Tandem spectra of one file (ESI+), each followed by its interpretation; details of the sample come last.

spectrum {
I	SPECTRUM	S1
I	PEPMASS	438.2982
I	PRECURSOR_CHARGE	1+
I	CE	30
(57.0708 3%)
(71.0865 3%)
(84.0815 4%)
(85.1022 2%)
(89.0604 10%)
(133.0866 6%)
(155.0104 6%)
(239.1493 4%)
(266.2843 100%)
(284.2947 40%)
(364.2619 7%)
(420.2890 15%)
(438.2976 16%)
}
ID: Ion formula C21H45NO6P+; adduct and structure open. RT 1.6 min.

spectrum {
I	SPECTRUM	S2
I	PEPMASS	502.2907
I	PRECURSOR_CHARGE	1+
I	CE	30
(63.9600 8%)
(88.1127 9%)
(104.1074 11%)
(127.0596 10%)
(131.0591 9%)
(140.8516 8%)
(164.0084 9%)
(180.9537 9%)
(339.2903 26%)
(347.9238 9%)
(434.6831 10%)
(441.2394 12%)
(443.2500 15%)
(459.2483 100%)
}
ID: Ion formula C23H46NNaO7P+; adduct and structure open. RT 1.5 min.

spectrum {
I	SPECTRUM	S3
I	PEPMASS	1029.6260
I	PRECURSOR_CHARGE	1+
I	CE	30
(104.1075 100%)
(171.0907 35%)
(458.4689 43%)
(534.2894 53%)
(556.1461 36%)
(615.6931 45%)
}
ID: Ion formula C48H100KN2O14P2+; adduct and structure open. This ion alone may not settle the call. RT 1.4 min.

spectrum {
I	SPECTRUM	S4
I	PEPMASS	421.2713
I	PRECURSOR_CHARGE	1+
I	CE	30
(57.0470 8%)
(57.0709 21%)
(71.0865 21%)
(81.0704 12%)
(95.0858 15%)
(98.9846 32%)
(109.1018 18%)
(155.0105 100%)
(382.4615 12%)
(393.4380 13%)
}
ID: Ion formula probably C21H42O6P+. Confidence 0.74. RT 1.5 min.
Possible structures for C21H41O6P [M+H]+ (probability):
  CPA(18:0/0:0), CCCCCCCCCCCCCCCCCC(=O)OCC1COP(=O)(O)O1, p=0.41
  not listed, p=0.59
Annotated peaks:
  m/z 57.0709 C4H9+
  m/z 71.0865 C5H11+
  m/z 81.0704 C6H9+
  m/z 95.0858 C7H11+
  m/z 98.9846 H4O4P+
  m/z 109.1018 C8H13+
  m/z 155.0105 C3H8O5P+

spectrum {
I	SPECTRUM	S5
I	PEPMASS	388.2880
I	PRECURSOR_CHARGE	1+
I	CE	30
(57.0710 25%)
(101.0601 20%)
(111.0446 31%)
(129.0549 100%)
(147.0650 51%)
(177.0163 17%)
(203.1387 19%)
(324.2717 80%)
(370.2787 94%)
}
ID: C21H42NO3S+; most likely C21H41NO3S as [M+H]+. No structure assigned. Confidence 0.79. The spectrum may be mixed. RT 1.6 min.
Annotated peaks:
  m/z 57.0710 C4H9+
  m/z 101.0601 C5H9O2+
  m/z 111.0446 C6H7O2+
  m/z 129.0549 C6H9O3+
  m/z 370.2787 C21H40NO2S+ (loss of H2O)

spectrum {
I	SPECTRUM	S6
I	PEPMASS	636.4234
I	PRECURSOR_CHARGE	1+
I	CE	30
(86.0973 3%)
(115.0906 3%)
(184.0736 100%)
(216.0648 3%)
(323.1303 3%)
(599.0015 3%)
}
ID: Ion formula probably C32H63NO9P+. Confidence 0.72. RT 1.6 min.
Annotated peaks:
  m/z 184.0736 C5H15NO4P+

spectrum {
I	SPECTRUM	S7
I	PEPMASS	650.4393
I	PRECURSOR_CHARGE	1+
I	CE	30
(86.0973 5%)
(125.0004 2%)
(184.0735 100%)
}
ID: Tentatively the lipid PC 25:1;O (C33H65NO9P, [M]+). Confidence 0.63. RT 1.6 min.
Annotated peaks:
  m/z 86.0973 C5H12N+
  m/z 184.0735 C5H15NO4P+

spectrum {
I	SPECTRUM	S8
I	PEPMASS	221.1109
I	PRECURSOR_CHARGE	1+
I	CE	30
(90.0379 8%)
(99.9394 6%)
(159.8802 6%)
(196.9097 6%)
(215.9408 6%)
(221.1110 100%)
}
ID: Likely Xylazine, Cc1cccc(C)c1NC1=NCCCS1 (C12H16N2S, [M+H]+). RT 1.6 min.

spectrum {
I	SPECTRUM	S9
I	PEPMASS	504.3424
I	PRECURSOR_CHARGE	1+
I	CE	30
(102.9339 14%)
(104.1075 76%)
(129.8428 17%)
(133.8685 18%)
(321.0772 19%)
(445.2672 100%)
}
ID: Ion formula probably C24H52NNaO6P+. RT 1.6 min.

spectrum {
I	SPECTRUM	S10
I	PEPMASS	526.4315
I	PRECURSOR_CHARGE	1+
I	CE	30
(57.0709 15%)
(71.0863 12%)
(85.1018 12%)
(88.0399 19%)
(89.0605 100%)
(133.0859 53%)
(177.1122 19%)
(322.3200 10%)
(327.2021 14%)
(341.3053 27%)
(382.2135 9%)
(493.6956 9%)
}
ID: C27H60NO8+; most likely C27H56O8 as [M+NH4]+. No structure assigned. Confidence 0.77. RT 1.6 min.
Possible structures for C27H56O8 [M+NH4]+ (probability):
  CCCCCCCCCCCCCOCCOCCOCCOCCOCCOCCOCCO, p=0.22
  CCCCCCCCCCCC(C)OCCOCCOCCOCCOCCOCCOCCO (in silico), p=0.06
  CC(C)CCCCCCCCCCOCCOCCOCCOCCOCCOCCOCCO, p=0.04
  not listed, p=0.68
Annotated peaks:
  m/z 57.0709 C4H9+
  m/z 71.0863 C5H11+
  m/z 85.1018 C6H13+
  m/z 327.2021 C14H31O8+

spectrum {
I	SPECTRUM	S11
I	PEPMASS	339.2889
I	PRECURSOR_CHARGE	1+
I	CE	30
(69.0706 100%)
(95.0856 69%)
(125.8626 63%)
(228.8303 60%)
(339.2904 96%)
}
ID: Ion formula probably C21H39O3+. Possibly formed in the source. Confidence 0.82. RT 1.5 min.
Annotated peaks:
  m/z 69.0706 C5H9+
  m/z 95.0856 C7H11+
  m/z 339.2904 precursor

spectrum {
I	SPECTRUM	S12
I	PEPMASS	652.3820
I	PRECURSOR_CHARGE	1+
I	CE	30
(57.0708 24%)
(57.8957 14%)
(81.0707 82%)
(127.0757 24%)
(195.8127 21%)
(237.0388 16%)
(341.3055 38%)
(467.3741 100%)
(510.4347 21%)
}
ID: Ion formula probably C31H59NO11P+. Confidence 0.75. RT 1.5 min.
Annotated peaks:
  m/z 57.0708 C4H9+
  m/z 81.0707 C6H9+
  m/z 127.0757 C7H11O2+
  m/z 237.0388 C4H14O9P+
  m/z 467.3741 C28H51O5+

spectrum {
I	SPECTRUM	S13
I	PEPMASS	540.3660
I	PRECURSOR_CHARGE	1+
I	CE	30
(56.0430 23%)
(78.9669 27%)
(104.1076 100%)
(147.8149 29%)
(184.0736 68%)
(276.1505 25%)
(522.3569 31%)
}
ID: Tentatively the lipid LPC 18:0;O (C26H54NO8P, [M+H]+). Confidence 0.79. RT 1.5 min.
Annotated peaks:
  m/z 104.1076 C5H14NO+
  m/z 184.0736 C5H15NO4P+
  m/z 522.3569 C26H53NO7P+ (loss of H2O)

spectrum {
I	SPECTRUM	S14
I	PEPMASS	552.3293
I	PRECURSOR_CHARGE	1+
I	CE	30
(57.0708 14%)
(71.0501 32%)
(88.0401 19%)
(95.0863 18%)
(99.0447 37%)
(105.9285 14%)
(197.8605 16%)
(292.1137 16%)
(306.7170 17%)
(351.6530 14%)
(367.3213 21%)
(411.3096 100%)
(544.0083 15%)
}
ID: Ion formula probably C26H51NO9P+. RT 1.5 min.

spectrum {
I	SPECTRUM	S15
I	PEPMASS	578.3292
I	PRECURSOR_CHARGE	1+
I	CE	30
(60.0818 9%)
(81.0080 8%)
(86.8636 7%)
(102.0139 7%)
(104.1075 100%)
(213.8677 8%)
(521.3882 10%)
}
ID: No confident formula. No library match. RT 1.4 min.

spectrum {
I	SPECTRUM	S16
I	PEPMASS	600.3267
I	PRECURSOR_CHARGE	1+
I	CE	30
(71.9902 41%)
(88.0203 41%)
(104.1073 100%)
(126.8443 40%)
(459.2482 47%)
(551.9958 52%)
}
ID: Ion formula probably C28H52NNaO9P+. This ion alone may not settle the call. Much of the strong signal is not assigned to this ion. RT 1.4 min.

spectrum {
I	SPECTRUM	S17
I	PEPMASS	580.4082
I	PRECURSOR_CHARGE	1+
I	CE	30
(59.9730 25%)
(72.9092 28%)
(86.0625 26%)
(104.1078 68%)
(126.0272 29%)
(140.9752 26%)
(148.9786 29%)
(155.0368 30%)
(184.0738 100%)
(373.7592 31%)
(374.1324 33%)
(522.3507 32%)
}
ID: Ion formula probably C28H59N3O7P+. This scan alone may not settle the call. Confidence 0.72. RT 1.5 min.
Annotated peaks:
  m/z 104.1078 C5H14NO+

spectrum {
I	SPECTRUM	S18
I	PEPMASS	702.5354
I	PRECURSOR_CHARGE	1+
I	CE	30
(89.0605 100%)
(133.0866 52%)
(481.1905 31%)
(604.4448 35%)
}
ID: Ion formula probably C35H76NO12+. Confidence 0.81. RT 1.5 min.
Annotated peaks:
  m/z 89.0605 C4H9O2+
  m/z 133.0866 C6H13O3+
  m/z 604.4448 C32H62NO9+ (loss of C3H14O3)

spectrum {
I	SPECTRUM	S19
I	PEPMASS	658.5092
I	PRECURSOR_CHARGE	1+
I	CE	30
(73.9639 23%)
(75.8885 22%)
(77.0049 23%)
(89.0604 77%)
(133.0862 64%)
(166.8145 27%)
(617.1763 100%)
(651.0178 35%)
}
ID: C33H72NO11+; most likely C33H68O11 as [M+NH4]+. No structure assigned. Much of the strong signal is not assigned to this ion. RT 1.4 min.

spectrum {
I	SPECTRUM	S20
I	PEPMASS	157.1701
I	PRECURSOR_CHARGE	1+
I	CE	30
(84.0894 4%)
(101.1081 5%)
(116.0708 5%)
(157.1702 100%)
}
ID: Ion formula C9H21N2+; adduct and structure open. This scan alone may not settle the call. RT 1.5 min.

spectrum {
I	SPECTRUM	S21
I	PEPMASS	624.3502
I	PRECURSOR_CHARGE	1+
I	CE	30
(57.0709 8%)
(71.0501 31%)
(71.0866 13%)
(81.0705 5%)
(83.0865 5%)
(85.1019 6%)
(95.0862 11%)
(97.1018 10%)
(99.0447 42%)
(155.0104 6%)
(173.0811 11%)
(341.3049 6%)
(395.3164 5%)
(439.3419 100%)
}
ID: Ion formula C29H55NO11P+; adduct and structure open. Class: Glycerophospholipids. Confidence 0.98. RT 1.5 min.
Annotated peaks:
  m/z 57.0709 C4H9+
  m/z 71.0501 C4H7O+
  m/z 71.0866 C5H11+
  m/z 81.0705 C6H9+
  m/z 83.0865 C6H11+
  m/z 85.1019 C6H13+
  m/z 95.0862 C7H11+
  m/z 97.1018 C7H13+
  m/z 99.0447 C5H7O2+
  m/z 155.0104 C3H8O5P+
  m/z 173.0811 C8H13O4+
  m/z 395.3164 C24H43O4+

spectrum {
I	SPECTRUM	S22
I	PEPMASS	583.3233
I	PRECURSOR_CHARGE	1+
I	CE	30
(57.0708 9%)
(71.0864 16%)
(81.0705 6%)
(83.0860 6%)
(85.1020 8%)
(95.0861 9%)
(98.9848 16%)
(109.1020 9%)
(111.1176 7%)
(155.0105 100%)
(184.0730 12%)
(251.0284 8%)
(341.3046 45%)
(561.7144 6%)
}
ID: Likely the lipid LPI 18:0 (C27H53O12P, [M+H-H2O]+). Confidence 0.81. RT 1.4 min.
Annotated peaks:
  m/z 57.0708 C4H9+
  m/z 71.0864 C5H11+
  m/z 81.0705 C6H9+
  m/z 83.0860 C6H11+
  m/z 85.1020 C6H13+
  m/z 95.0861 C7H11+
  m/z 98.9848 H4O4P+
  m/z 109.1020 C8H13+
  m/z 111.1176 C8H15+
  m/z 155.0105 C3H8O5P+

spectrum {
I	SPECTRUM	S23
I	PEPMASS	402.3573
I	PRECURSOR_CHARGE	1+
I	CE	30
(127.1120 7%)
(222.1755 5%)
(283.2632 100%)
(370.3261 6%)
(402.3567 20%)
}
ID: Ion formula probably C23H48NO4+. RT 1.5 min.

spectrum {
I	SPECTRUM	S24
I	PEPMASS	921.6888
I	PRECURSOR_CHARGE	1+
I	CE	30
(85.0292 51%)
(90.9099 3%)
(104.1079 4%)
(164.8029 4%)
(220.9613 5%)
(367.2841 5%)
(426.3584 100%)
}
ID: Tentatively the lipid CAR 20:3 (C27H47NO4, [2M+Na]+). This ion alone may not settle the call. Confidence 0.58. RT 1.4 min.
Annotated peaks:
  m/z 85.0292 C4H5O2+
  m/z 367.2841 C20H40NaO4+
  m/z 426.3584 C23H49NNaO4+

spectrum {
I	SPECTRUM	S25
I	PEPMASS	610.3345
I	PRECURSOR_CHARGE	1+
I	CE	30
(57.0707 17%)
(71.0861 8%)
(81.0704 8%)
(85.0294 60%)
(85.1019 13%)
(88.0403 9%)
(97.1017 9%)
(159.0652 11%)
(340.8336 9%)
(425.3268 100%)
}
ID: Ion formula C28H53NO11P+; adduct and structure open. Class: Glycerophospholipids. Confidence 0.98. RT 1.5 min.
Annotated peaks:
  m/z 57.0707 C4H9+
  m/z 71.0861 C5H11+
  m/z 81.0704 C6H9+
  m/z 85.0294 C4H5O2+
  m/z 85.1019 C6H13+
  m/z 88.0403 C3H6NO2+
  m/z 97.1017 C7H13+
  m/z 159.0652 C7H11O4+

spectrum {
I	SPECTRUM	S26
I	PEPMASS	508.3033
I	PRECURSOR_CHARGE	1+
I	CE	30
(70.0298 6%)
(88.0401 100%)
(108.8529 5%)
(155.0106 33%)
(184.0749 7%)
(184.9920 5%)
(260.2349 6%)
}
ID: Ion formula probably C24H47NO8P+. Class: Glycerophospholipids. Confidence 0.81. RT 1.4 min.
Annotated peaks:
  m/z 70.0298 C3H4NO+
  m/z 88.0401 C3H6NO2+
  m/z 155.0106 C3H8O5P+
  m/z 184.0749 C5H15NO4P+

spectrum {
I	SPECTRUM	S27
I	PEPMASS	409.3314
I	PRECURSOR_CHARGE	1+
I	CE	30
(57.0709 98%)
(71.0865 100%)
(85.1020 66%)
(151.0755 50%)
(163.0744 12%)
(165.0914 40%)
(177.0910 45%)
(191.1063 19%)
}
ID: Ion formula probably C25H45O4+. Confidence 0.68. RT 1.5 min.
Annotated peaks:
  m/z 57.0709 C4H9+
  m/z 71.0865 C5H11+
  m/z 85.1020 C6H13+
  m/z 151.0755 C9H11O2+
  m/z 165.0914 C10H13O2+

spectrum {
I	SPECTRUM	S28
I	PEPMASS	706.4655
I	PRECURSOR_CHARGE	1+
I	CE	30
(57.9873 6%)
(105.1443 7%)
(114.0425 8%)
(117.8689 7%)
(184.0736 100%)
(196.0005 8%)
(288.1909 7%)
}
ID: C36H69NO10P+; most likely C36H68NO10P as [M+H]+. No structure assigned. Confidence 0.80. RT 1.6 min.
Annotated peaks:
  m/z 184.0736 C5H15NO4P+

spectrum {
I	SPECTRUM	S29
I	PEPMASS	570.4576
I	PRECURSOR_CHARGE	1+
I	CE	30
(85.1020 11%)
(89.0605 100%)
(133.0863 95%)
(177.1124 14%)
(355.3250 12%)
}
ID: [M+NH4]+ of C29H60O9; a weak lead is CCCCCCCCCCCCCOCCOCCOCCOCCOCCOCCOCCOCCO or something close to it. Confidence 0.51. RT 1.5 min.
Possible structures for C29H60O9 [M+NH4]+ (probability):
  CCCCCCCCOCCOCCOCCOCCOCCOCCOCCOCCOCCCCC, p=0.18
  CCCCCCCOCCOCCOCCOCCOCCOCCOCCOCCOCCCCCC, p=0.07
  CCCCCCCCCCCCCOCCOCCOCCOCCOCCOCCOCCOCCO, p=0.07
  not listed, p=0.68
Annotated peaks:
  m/z 85.1020 C6H13+
  m/z 89.0605 C4H9O2+
  m/z 133.0863 C6H13O3+
  m/z 177.1124 C8H17O4+

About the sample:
Source: Homo sapiens
Acquired on: Thermo Q Exactive Orbitrap
Clinical group: healthy control
Method: reversed-phase C18, positive mode
Material: whole blood
Extract: methanol
Sample: sample source: Whole blood; chromatography: Reversed phase; Phenomenex Kinetex C18 (30 x 2.1mm,1.7um)
Study: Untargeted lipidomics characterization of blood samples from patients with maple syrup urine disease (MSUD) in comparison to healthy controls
